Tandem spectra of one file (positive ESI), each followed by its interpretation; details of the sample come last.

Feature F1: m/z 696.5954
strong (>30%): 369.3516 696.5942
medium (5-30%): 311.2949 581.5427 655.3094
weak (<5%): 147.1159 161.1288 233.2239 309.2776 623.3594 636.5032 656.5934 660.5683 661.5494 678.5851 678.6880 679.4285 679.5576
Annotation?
Peaks explained: 661.5494 C45H73O3+, 660.5683 C45H74NO2+, 369.3516 C27H45+, 311.2949 C20H39O2+, 309.2776 C20H37O2+, 147.1159 C11H15+. Tentative composition C45H78NO4+. It comes off at 8.4 min.

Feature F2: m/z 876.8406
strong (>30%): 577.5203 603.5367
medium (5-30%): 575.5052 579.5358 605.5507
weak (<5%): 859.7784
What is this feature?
Assigned ions: 579.5358 C37H71O4+, 577.5203 C37H69O4+. C56H110NO5+; most likely C56H106O5 as [M+NH4]+. No structure assigned. Likely class: Glycerolipids. It comes off at 10.6 min.

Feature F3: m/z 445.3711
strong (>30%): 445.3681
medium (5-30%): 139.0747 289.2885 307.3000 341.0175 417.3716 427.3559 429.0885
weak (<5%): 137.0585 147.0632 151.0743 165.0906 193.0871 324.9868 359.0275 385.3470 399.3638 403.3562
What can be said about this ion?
Likely siloxane background ion. It comes off at 11.2 min.

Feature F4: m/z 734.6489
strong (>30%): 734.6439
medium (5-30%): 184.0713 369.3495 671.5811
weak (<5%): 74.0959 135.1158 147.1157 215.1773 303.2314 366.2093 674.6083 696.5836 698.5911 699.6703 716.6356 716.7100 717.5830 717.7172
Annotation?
Precursor loses H2O to 716.6356. Small ions: 74.0959 C4H12N+. It comes off at 9.2 min.

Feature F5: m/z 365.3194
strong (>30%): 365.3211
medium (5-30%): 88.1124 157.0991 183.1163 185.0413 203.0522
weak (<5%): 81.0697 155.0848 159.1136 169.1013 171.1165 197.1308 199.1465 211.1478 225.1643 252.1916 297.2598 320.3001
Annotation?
Tentative composition C27H41+. A better scan would help confirm this. It comes off at 9.7 min.

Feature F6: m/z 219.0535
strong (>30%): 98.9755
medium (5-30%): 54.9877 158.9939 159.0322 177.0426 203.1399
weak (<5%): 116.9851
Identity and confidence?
Likely metal adduct ion. It comes off at 8.6 min.

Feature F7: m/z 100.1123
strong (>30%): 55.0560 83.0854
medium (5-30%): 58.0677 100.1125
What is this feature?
Precursor loses NH3 to 83.0854. Composition C6H14N+; not identified further. It comes off at 9.5 min.

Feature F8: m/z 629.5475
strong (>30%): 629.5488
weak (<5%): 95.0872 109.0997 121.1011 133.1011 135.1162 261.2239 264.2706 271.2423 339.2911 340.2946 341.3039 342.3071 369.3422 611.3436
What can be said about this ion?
Small ions: 133.1011 C10H13+, 121.1011 C9H13+. It comes off at 10.6 min.

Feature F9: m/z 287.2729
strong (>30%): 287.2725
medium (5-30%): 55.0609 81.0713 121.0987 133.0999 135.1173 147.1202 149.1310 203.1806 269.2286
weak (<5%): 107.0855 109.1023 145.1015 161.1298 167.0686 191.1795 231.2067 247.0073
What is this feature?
Small ions: 145.1015 C11H13+, 135.1173 C10H15+, 109.1023 C8H13+, 107.0855 C8H11+. It comes off at 9.2 min.

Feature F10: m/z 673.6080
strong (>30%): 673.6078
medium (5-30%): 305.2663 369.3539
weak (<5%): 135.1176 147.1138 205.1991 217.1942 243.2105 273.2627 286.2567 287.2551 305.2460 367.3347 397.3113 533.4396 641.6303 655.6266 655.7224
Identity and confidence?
Small ions: 135.1176 C10H15+. Ranked ion formulas (unconfirmed): C39H81N2O6+, score 0.13. It comes off at 9.4 min.

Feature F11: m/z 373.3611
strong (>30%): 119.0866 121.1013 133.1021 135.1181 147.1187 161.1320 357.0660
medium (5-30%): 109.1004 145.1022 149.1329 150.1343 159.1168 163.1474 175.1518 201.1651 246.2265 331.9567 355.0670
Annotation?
Small ions: 161.1320 C12H17+, 159.1168 C12H15+, 149.1329 C11H17+, 121.1013 C9H13+. It comes off at 11.0 min.

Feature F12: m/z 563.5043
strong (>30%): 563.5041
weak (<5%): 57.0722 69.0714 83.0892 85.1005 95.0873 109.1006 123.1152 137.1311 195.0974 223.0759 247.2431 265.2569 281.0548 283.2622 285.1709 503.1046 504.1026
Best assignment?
Small ions: 85.1005 C6H13+. It comes off at 10.0 min.

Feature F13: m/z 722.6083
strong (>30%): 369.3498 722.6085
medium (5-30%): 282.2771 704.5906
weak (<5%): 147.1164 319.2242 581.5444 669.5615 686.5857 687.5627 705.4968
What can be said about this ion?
Precursor loses H2O to 704.5906. Probably CE 20:4;O2, C47H76O4, as [M+NH4]+. It comes off at 8.6 min.

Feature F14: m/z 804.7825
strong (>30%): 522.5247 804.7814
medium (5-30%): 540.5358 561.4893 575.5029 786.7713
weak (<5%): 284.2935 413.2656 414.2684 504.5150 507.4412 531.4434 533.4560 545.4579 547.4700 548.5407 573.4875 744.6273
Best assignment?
Precursor loses H2O to 786.7713. Fragment formulas: 786.7713 C52H100NO3+, 540.5358 C34H70NO3+, 522.5247 C34H68NO2+, 507.4412 C32H59O4+. Tentative composition C52H102NO4+. It comes off at 9.8 min.
Ranked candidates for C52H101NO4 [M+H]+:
- 0.14 CCCCCCCCC=CCCCCCCCC(=O)OCC(NC(=O)CCCCCCCCCCCCCCC)C(O)CCCCCCCCCCCCCCC (in silico)
- 0.86 not listed

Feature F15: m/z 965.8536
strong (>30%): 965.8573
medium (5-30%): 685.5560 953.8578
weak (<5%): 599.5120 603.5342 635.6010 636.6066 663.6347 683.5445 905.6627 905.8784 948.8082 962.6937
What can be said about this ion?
Composition C61H114NaO6+; not identified further. Another ion of the same compound would help confirm this. It comes off at 11.4 min.

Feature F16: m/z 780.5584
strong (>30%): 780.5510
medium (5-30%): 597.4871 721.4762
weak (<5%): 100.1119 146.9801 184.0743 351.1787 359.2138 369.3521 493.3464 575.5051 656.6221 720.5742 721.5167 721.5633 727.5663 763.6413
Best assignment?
Precursor loses C3H9N to 721.4762. Tentative composition C42H80NNaO8P+. A better scan would help confirm this. It comes off at 8.4 min.

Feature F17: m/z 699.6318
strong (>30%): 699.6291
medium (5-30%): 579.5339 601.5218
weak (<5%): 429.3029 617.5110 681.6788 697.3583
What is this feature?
Ranked ion formulas (unconfirmed): C46H83O4+, score 0.36. It comes off at 10.2 min.

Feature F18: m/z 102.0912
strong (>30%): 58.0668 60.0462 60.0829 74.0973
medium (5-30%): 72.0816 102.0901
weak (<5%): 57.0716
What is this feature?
Fragment formulas: 74.0973 C4H12N+, 72.0816 C4H10N+. Tentative composition C5H12NO+. Much of the strong signal is not assigned to this ion. It comes off at 12.2 min.

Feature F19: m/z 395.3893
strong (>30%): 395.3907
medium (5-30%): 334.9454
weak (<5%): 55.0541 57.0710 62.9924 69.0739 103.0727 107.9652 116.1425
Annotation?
Small ions: 116.1425 C7H18N+, 57.0710 C4H9+, 55.0541 C4H7+. It comes off at 10.2 min.

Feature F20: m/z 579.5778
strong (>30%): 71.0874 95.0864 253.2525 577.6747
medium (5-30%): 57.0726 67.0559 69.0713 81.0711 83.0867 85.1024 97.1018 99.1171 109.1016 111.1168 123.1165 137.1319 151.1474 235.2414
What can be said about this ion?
Small ions: 123.1165 C9H15+, 109.1016 C8H13+, 95.0864 C7H11+, 85.1024 C6H13+, 81.0711 C6H9+. It comes off at 10.9 min.

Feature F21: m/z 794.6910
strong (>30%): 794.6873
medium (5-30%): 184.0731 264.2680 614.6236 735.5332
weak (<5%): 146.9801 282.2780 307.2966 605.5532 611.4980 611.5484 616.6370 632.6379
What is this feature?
Precursor loses C6H10O5 to 632.6379, C6H12O6 to 614.6236. Fragments: 614.6236 C42H80NO+, 264.2680 C18H34N+. Composition C48H92NO7+; not identified further. Likely class: Sphingolipids. It comes off at 8.4 min.

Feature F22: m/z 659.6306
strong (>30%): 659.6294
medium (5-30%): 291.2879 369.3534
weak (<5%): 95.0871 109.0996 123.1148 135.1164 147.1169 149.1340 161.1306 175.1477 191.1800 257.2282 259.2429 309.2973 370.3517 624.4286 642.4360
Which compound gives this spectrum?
Small ions: 147.1169 C11H15+, 135.1164 C10H15+. It comes off at 11.3 min.

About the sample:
Source: Ovis aries
Sample: dose: medium; treatment: gestational BPA; material: plasma
Title: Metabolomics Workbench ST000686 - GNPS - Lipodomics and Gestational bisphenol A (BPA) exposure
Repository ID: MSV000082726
